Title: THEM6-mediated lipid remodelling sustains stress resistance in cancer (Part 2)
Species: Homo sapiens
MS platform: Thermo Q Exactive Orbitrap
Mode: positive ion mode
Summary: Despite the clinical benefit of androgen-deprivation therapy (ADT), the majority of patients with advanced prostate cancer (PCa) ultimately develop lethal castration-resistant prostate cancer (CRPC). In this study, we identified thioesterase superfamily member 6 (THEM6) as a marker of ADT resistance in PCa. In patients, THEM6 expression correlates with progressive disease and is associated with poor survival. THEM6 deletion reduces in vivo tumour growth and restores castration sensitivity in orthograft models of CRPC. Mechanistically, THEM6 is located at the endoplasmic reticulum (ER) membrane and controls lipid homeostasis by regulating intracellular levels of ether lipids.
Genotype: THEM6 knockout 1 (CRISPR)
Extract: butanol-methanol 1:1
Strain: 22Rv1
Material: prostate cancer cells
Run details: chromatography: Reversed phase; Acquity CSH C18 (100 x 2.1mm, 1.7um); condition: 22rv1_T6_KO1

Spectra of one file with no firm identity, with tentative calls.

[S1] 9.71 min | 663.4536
**very strong (>50%)** 551.329 [C34H48O4P+], 495.266 [C30H40O4P+], 607.392 [C38H56O4P+]
**medium (4-15%)** 663.447 [C42H64O4P+ precursor], 439.202 [C26H32O4P+]
**weak (<4%)** 551.243, 579.332
Interpretation: Likely Tris(2,4-di-tert-butylphenyl)phosphate, CC(C)(C)c1ccc(OP(=O)(Oc2ccc(C(C)(C)C)cc2C(C)(C)C)Oc2ccc(C(C)(C)C)cc2C(C)(C)C)c(C(C)(C)C)c1 (C42H63O4P, [M+H]+). Class: Organic phosphoric acids and derivatives. Estimated probability 0.80.
Candidates for C42H63O4P [M+H]+, with the chance of each: Tris(2,4-di-tert-butylphenyl)phosphate, CC(C)(C)c1ccc(OP(=O)(Oc2ccc(C(C)(C)C)cc2C(C)(C)C)Oc2ccc(C(C)(C)C)cc2C(C)(C)C)c(C(C)(C)C)c1 80% | tris(3,5-ditert-butylphenyl) phosphate, CC(C)(C)c1cc(OP(=O)(Oc2cc(C(C)(C)C)cc(C(C)(C)C)c2)Oc2cc(C(C)(C)C)cc(C(C)(C)C)c2)cc(C(C)(C)C)c1 4% | not listed 16%

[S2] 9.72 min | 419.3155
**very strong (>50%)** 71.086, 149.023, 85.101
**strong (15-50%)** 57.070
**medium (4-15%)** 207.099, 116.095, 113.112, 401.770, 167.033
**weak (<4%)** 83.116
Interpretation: Candidate ion formulas, none certain: C26H43O4+ 0.87. Top candidate: [M+H]+ of C26H42O4. If C26H43O4+: main product ions: 167.033 C8H7O4+, 149.023 C8H5O3+, 85.101 C6H13+, 71.086 C5H11+, 57.070 C4H9+. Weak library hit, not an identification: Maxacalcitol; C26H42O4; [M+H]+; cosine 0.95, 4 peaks.

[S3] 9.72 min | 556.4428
**very strong (>50%)** 89.060 [C4H9O2+], 133.086 [C6H13O3+], 371.227 [C16H35O9+]
**strong (15-50%)** 177.113 [C8H17O4+]
**medium (4-15%)** 236.937, 274.262, 171.087, 120.149
Interpretation: Likely Octaethylene glycol monododecyl ether, CCCCCCCCCCCCOCCOCCOCCOCCOCCOCCOCCOCCO or a close isomer (C28H58O9, [M+NH4]+). Class: Organooxygen compounds. Estimated probability 0.75.
Candidates for C28H58O9 [M+NH4]+, with the chance of each: Octaethylene glycol monododecyl ether, CCCCCCCCCCCCOCCOCCOCCOCCOCCOCCOCCOCCO 75% | not listed 25%

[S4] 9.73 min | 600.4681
**very strong (>50%)** 133.086 [C6H13O3+], 89.060 [C4H9O2+]
**strong (15-50%)** 383.315, 404.848
**medium (4-15%)** 415.253 [C18H39O10+], 177.113 [C8H17O4+], 439.378 [C27H51O4+], 457.186, 332.258, 111.148, 112.898
Interpretation: Likely Polidocanol, CCCCCCCCCCCCOCCOCCOCCOCCOCCOCCOCCOCCOCCO or a close isomer (C30H62O10, [M+NH4]+). Class: Organooxygen compounds. Estimated probability 0.83.
Candidates for C30H62O10 [M+NH4]+, with the chance of each: Polidocanol, CCCCCCCCCCCCOCCOCCOCCOCCOCCOCCOCCOCCOCCO 83% | not listed 17%

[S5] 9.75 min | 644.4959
**very strong (>50%)** 133.086 [C6H13O3+], 89.060 [C4H9O2+]
**medium (4-15%)** 88.112, 163.097 [C7H15O4+], 327.812, 169.970, 440.909, 87.922
Interpretation: Best ion formula, uncertain: C32H70NO11+. Estimated probability 0.67.
Candidates for C32H66O11 [M+NH4]+, with the chance of each: CCCCCCCCCCCCOCCOCCOCCOCCOCCOCCOCCOCCOCCOCCO 45% | CCCCCCCCCCOCCOCCOCCOCCOCCOCCOCCOCCOCCOCCOCC 3% | not listed 52%

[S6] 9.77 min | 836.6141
**very strong (>50%)** 653.548, 146.982 [C2H5NaO4P+]
**strong (15-50%)** 777.538 [C43H79NaO8P+], 184.073, 836.607 [C46H88NNaO8P+ precursor], 86.096 [C5H12N+], 814.502, 321.737, 504.594, 78.885
Interpretation: Best ion formula, uncertain: C46H88NNaO8P+. Class: Glycerophospholipids. Estimated probability 0.65.

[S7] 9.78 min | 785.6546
**very strong (>50%)** 184.073 [C5H15NO4P+]
**weak (<4%)** 86.096
Interpretation: Likely the lipid SM 40:2;O2 (C45H89N2O6P, [M+H]+). Estimated probability 0.89.

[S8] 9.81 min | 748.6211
**very strong (>50%)** 607.557
**strong (15-50%)** 184.073 [C5H15NO4P+]
**medium (4-15%)** 606.553, 605.550 [C39H73O4+], 95.086 [C7H11+]
**weak (<4%)** 109.101, 83.086, 97.101, 81.070, 266.256, 71.086, 57.070, 608.563, 265.252
Interpretation: Likely formula C42H86NO7P ([M+H]+, ion C42H87NO7P+). Class: Glycerophospholipids. Estimated probability 0.92.

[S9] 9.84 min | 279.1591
**very strong (>50%)** 149.023 [C8H5O3+]
**medium (4-15%)** 57.070 [C4H9+]
Interpretation: [M+H]+ of C16H22O4; a weak lead is Dibutyl phthalate, CCCCOC(=O)c1ccccc1C(=O)OCCCC or something close to it. Class: Benzene and substituted derivatives. Estimated probability 0.52.
Candidates for C16H22O4 [M+H]+, with the chance of each: Dibutyl phthalate, CCCCOC(=O)c1ccccc1C(=O)OCCCC 41% | Diisobutyl phthalate, CC(C)COC(=O)c1ccccc1C(=O)OCC(C)C 11% | Octyl hydrogen phthalate, CCCCCCCCOC(=O)c1ccccc1C(=O)O 8% | Butyl isobutyl phthalate, CCCCOC(=O)c1ccccc1C(=O)OCC(C)C 5% | not listed 35%

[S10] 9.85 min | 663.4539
**very strong (>50%)** 495.266 [C30H40O4P+], 551.329 [C34H48O4P+]
**strong (15-50%)** 607.392 [C38H56O4P+]
**medium (4-15%)** 663.452 [C42H64O4P+ precursor], 439.204 [C26H32O4P+]
**weak (<4%)** 607.304, 340.209
Interpretation: Likely Tris(2,4-di-tert-butylphenyl)phosphate, CC(C)(C)c1ccc(OP(=O)(Oc2ccc(C(C)(C)C)cc2C(C)(C)C)Oc2ccc(C(C)(C)C)cc2C(C)(C)C)c(C(C)(C)C)c1 (C42H63O4P, [M+H]+). Class: Organic phosphoric acids and derivatives. Estimated probability 0.80.
Candidates for C42H63O4P [M+H]+, with the chance of each: Tris(2,4-di-tert-butylphenyl)phosphate, CC(C)(C)c1ccc(OP(=O)(Oc2ccc(C(C)(C)C)cc2C(C)(C)C)Oc2ccc(C(C)(C)C)cc2C(C)(C)C)c(C(C)(C)C)c1 80% | tris(3,5-ditert-butylphenyl) phosphate, CC(C)(C)c1cc(OP(=O)(Oc2cc(C(C)(C)C)cc(C(C)(C)C)c2)Oc2cc(C(C)(C)C)cc(C(C)(C)C)c2)cc(C(C)(C)C)c1 4% | not listed 16%

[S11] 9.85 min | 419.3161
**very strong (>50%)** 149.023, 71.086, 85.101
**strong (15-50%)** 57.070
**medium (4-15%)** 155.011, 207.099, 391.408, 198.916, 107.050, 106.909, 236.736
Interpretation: Candidate ion formulas, none certain: C26H43O4+ 0.90. Top candidate: [M+H]+ of C26H42O4. If C26H43O4+: fragments: 149.023 C8H5O3+, 107.050 C7H7O+, 85.101 C6H13+, 71.086 C5H11+, 57.070 C4H9+. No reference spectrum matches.

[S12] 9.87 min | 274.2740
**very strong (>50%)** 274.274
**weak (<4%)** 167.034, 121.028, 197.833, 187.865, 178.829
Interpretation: Best ion formula, uncertain: C16H36NO2+.

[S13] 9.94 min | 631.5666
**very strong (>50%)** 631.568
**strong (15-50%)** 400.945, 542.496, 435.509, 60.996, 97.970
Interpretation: Reads as inorganic or metal-containing ion. Estimated probability 0.65.

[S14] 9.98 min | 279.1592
**very strong (>50%)** 149.023 [C8H5O3+]
**medium (4-15%)** 57.070 [C4H9+]
Interpretation: Likely formula C16H22O4 ([M+H]+, ion C16H23O4+). Class: Benzene and substituted derivatives. Estimated probability 0.77.
Candidates for C16H22O4 [M+H]+, with the chance of each: Dibutyl phthalate, CCCCOC(=O)c1ccccc1C(=O)OCCCC 27% | Octyl hydrogen phthalate, CCCCCCCCOC(=O)c1ccccc1C(=O)O 9% | Diisobutyl phthalate, CC(C)COC(=O)c1ccccc1C(=O)OCC(C)C 8% | not listed 56%

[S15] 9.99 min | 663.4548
**very strong (>50%)** 495.266 [C30H40O4P+], 551.330 [C34H48O4P+], 607.391 [C38H56O4P+]
**medium (4-15%)** 439.204 [C26H32O4P+], 663.451 [C42H64O4P+ precursor]
**weak (<4%)** 495.196, 523.678, 654.578, 230.277
Interpretation: Likely Tris(2,4-di-tert-butylphenyl)phosphate, CC(C)(C)c1ccc(OP(=O)(Oc2ccc(C(C)(C)C)cc2C(C)(C)C)Oc2ccc(C(C)(C)C)cc2C(C)(C)C)c(C(C)(C)C)c1 (C42H63O4P, [M+H]+). Class: Organic phosphoric acids and derivatives. Estimated probability 0.80.
Candidates for C42H63O4P [M+H]+, with the chance of each: Tris(2,4-di-tert-butylphenyl)phosphate, CC(C)(C)c1ccc(OP(=O)(Oc2ccc(C(C)(C)C)cc2C(C)(C)C)Oc2ccc(C(C)(C)C)cc2C(C)(C)C)c(C(C)(C)C)c1 80% | tris(3,5-ditert-butylphenyl) phosphate, CC(C)(C)c1cc(OP(=O)(Oc2cc(C(C)(C)C)cc(C(C)(C)C)c2)Oc2cc(C(C)(C)C)cc(C(C)(C)C)c2)cc(C(C)(C)C)c1 4% | not listed 16%

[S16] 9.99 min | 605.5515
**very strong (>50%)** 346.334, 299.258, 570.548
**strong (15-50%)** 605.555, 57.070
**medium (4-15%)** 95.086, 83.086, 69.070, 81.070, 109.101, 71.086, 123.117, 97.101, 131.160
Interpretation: Ion formula C39H73O4+; adduct and structure open. A better scan would help confirm this.

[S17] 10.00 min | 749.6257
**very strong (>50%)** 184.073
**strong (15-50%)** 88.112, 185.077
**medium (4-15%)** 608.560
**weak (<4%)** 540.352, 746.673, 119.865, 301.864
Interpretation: Likely the lipid PC O-34:0 (C42H86NO7P, [M+H]+). What was isolated is the M+1 isotope of that ion. Estimated probability 0.83.

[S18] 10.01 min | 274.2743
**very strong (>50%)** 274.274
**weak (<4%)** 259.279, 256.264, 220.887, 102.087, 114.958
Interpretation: Ion formula C16H36NO2+; adduct and structure open.

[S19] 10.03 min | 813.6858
**very strong (>50%)** 184.073 [C5H15NO4P+]
Interpretation: Likely the lipid SM 42:2;O2 (C47H93N2O6P, [M+H]+). Estimated probability 0.89.

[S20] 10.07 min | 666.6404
**very strong (>50%)** 311.294 [C20H39O2+]
**strong (15-50%)** 666.638 [C42H84NO4+ precursor], 102.128 [C6H16N+]
**medium (4-15%)** 541.908
**weak (<4%)** 127.072
Interpretation: Best ion formula, uncertain: C42H84NO4+. Class: Fatty Acyls. Estimated probability 0.86.
Candidates for C42H84NO4 [M]+, with the chance of each: dimethylbis[2-(octadecanoyloxy)ethyl]azanium, CCCCCCCCCCCCCCCCCC(=O)OCC[N+](C)(C)CCOC(=O)CCCCCCCCCCCCCCCCC 35% | not listed 65%

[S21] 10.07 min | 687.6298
**very strong (>50%)** 687.629 [C45H83O4+ precursor]
**strong (15-50%)** 89.060, 59.049 [C3H7O+], 95.086 [C7H11+], 83.085 [C6H11+]
**medium (4-15%)** 109.101 [C8H13+], 81.070 [C6H9+], 574.800, 349.346 [C24H45O+], 303.346, 208.203
Interpretation: Best ion formula, uncertain: C45H83O4+. Class: Glycerolipids. Estimated probability 0.80.

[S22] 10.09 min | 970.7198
**very strong (>50%)** 264.269 [C18H34N+]
**strong (15-50%)** 628.597, 283.019, 646.620
**medium (4-15%)** 665.231, 432.923, 239.747, 547.661, 374.717, 87.053
Interpretation: Likely the lipid Hex2Cer 42:3;O2 (C54H99NO13, [M+H]+). Estimated probability 0.80.

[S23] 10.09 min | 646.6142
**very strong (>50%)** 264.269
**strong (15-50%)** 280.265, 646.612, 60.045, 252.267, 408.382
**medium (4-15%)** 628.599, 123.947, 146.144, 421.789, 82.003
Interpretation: Candidate ion formulas, none certain: C42H80NO3+ 0.73. Top candidate: [M+H]+ of C42H79NO3. If C42H80NO3+: fragments: 280.265 C18H34NO+, 264.269 C18H34N+, 60.045 C2H6NO+. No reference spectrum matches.

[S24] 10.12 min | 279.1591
**very strong (>50%)** 149.023 [C8H5O3+]
**weak (<4%)** 57.070, 180.904, 205.086, 209.082
Interpretation: [M+H]+ of C16H22O4; a weak lead is Dibutyl phthalate, CCCCOC(=O)c1ccccc1C(=O)OCCCC or something close to it. Class: Benzene and substituted derivatives. Estimated probability 0.67.
Candidates for C16H22O4 [M+H]+, with the chance of each: Dibutyl phthalate, CCCCOC(=O)c1ccccc1C(=O)OCCCC 67% | Diisobutyl phthalate, CC(C)COC(=O)c1ccccc1C(=O)OCC(C)C 9% | not listed 24%

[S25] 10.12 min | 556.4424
**very strong (>50%)** 89.060 [C4H9O2+], 133.086 [C6H13O3+]
**strong (15-50%)** 371.227 [C16H35O9+], 177.112 [C8H17O4+]
**medium (4-15%)** 323.112, 86.116, 73.983
Interpretation: Likely Octaethylene glycol monododecyl ether, CCCCCCCCCCCCOCCOCCOCCOCCOCCOCCOCCOCCO or a close isomer (C28H58O9, [M+NH4]+). Class: Organooxygen compounds. Estimated probability 0.75.
Candidates for C28H58O9 [M+NH4]+, with the chance of each: Octaethylene glycol monododecyl ether, CCCCCCCCCCCCOCCOCCOCCOCCOCCOCCOCCOCCO 75% | not listed 25%

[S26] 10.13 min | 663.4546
**very strong (>50%)** 495.265 [C30H40O4P+], 551.328 [C34H48O4P+]
**strong (15-50%)** 607.391 [C38H56O4P+]
**medium (4-15%)** 439.202 [C26H32O4P+], 663.445
**weak (<4%)** 608.478, 205.123, 57.070
Interpretation: Likely Tris(2,4-di-tert-butylphenyl)phosphate, CC(C)(C)c1ccc(OP(=O)(Oc2ccc(C(C)(C)C)cc2C(C)(C)C)Oc2ccc(C(C)(C)C)cc2C(C)(C)C)c(C(C)(C)C)c1 (C42H63O4P, [M+H]+). Class: Organic phosphoric acids and derivatives. Estimated probability 0.80.
Candidates for C42H63O4P [M+H]+, with the chance of each: Tris(2,4-di-tert-butylphenyl)phosphate, CC(C)(C)c1ccc(OP(=O)(Oc2ccc(C(C)(C)C)cc2C(C)(C)C)Oc2ccc(C(C)(C)C)cc2C(C)(C)C)c(C(C)(C)C)c1 80% | tris(3,5-ditert-butylphenyl) phosphate, CC(C)(C)c1cc(OP(=O)(Oc2cc(C(C)(C)C)cc(C(C)(C)C)c2)Oc2cc(C(C)(C)C)cc(C(C)(C)C)c2)cc(C(C)(C)C)c1 4% | not listed 16%

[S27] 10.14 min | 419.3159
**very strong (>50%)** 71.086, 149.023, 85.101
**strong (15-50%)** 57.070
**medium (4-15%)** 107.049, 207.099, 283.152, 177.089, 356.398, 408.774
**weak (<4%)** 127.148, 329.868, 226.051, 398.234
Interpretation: Candidate ion formulas, none certain: C26H43O4+ 0.83. If C26H43O4+: fragment formulas: 149.023 C8H5O3+, 107.049 C7H7O+, 85.101 C6H13+, 71.086 C5H11+, 57.070 C4H9+. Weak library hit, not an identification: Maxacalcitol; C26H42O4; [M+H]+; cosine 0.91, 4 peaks.

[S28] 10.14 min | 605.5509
**very strong (>50%)** 605.549 [C39H73O4+ precursor], 95.086 [C7H11+]
**strong (15-50%)** 57.070 [C4H9+], 109.101 [C8H13+]
**medium (4-15%)** 540.823, 555.725, 272.707, 171.811, 445.427 [C27H57O4+], 348.800, 64.072
Interpretation: Best ion formula, uncertain: C39H73O4+. Estimated probability 0.59.

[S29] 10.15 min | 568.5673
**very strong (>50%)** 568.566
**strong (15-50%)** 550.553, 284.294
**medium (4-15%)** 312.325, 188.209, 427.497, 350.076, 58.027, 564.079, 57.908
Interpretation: Ion formula C36H74NO3+; adduct and structure open.
